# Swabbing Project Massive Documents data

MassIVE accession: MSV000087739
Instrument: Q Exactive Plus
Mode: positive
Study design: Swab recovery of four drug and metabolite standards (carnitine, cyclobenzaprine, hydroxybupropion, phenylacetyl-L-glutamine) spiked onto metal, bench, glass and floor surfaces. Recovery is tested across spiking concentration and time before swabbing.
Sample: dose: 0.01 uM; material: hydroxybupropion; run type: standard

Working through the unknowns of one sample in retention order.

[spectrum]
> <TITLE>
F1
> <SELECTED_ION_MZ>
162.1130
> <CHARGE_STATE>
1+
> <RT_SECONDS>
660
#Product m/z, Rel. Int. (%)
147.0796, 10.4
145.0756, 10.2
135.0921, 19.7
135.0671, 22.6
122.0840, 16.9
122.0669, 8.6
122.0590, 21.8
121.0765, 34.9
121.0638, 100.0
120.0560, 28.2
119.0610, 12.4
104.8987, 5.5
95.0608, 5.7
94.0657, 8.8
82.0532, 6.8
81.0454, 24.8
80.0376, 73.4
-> Ion formula C7H16NO3+; adduct and structure open. This scan alone may not settle the call. Some main peaks are unassigned, so the spectrum may be mixed.

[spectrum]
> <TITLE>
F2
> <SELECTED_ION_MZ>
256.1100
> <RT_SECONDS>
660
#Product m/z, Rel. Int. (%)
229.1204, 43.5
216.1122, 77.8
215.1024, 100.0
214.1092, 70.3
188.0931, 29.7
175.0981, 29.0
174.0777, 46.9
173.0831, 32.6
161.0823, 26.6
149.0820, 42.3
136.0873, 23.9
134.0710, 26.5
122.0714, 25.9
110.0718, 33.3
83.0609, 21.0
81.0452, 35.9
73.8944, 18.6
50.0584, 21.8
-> Low-mass fragments fit 83.0609 C4H7N2+, 81.0452 C4H5N2+. No formula scored well. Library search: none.

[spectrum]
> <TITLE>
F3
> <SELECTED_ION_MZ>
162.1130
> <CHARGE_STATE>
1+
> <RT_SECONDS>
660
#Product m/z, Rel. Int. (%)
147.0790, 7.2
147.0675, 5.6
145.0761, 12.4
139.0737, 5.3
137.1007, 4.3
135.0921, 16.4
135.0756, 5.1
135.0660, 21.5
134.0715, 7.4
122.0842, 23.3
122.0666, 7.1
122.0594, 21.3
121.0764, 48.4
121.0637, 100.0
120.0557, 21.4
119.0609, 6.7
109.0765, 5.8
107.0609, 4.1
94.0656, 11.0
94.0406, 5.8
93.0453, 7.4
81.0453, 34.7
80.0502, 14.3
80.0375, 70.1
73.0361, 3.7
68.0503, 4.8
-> Ion formula C7H16NO3+; adduct and structure open. This scan alone may not settle the call. Some main peaks are unassigned, so the spectrum may be mixed.

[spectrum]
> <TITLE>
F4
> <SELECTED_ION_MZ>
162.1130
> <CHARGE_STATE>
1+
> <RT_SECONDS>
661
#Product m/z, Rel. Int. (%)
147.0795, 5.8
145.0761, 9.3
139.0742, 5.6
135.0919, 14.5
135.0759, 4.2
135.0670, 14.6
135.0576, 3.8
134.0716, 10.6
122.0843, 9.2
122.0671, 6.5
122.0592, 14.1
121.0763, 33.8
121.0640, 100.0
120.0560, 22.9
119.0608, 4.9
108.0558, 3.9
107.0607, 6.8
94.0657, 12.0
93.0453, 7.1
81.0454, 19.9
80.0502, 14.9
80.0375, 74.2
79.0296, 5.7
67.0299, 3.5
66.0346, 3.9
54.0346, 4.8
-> Ion formula C7H16NO3+; adduct and structure open. This scan alone may not settle the call. Some main peaks are unassigned, so the spectrum may be mixed.

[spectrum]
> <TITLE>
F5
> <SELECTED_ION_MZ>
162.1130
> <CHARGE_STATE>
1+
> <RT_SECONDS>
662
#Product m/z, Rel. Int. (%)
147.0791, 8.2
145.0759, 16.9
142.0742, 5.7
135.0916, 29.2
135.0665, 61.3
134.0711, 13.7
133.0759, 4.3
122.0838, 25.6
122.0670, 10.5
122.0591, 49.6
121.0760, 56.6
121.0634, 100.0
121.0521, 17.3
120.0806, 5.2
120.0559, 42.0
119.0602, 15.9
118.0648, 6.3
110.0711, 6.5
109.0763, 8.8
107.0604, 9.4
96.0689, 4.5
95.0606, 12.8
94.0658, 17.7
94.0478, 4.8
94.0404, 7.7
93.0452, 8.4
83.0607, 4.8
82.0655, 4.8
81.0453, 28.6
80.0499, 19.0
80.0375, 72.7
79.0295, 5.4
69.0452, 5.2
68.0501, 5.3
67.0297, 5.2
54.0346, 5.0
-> Ion formula C7H16NO3+; adduct and structure open. This scan alone may not settle the call.

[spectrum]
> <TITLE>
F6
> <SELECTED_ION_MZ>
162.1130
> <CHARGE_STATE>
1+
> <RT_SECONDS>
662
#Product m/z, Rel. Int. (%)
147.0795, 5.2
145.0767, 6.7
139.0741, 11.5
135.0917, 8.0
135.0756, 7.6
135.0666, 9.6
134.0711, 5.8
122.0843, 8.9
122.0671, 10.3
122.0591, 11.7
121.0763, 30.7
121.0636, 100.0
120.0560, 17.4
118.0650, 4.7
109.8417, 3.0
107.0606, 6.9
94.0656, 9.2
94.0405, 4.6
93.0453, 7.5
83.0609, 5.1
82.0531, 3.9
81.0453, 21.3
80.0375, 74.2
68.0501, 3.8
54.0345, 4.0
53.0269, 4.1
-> Ion formula C7H16NO3+; adduct and structure open. This scan alone may not settle the call. Some main peaks are unassigned, so the spectrum may be mixed.

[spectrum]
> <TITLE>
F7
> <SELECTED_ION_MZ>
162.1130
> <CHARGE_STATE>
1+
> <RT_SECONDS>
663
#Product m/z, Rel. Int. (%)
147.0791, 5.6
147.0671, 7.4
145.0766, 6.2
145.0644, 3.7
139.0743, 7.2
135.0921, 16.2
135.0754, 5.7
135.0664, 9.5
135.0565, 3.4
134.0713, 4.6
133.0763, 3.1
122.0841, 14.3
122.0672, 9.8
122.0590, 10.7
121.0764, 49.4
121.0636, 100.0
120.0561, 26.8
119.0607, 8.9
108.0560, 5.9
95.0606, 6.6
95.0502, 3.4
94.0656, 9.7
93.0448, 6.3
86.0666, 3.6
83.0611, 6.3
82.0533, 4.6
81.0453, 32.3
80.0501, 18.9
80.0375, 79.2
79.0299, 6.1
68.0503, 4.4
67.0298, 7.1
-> Ion formula C7H16NO3+; adduct and structure open. This scan alone may not settle the call. Some main peaks are unassigned, so the spectrum may be mixed.

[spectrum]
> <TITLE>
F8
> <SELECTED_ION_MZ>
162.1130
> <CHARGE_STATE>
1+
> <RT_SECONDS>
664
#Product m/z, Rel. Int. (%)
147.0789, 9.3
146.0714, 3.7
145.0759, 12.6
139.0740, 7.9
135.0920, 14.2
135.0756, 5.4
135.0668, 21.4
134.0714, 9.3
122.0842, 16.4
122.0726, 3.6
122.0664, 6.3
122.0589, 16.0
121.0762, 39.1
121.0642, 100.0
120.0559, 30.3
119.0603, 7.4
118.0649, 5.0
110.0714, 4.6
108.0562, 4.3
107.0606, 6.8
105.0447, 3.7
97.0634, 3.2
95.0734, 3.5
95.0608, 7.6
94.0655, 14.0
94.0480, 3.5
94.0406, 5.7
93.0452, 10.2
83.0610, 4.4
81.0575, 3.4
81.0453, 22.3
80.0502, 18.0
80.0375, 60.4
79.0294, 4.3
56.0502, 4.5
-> Ion formula C7H16NO3+; adduct and structure open. This scan alone may not settle the call. Some main peaks are unassigned, so the spectrum may be mixed.
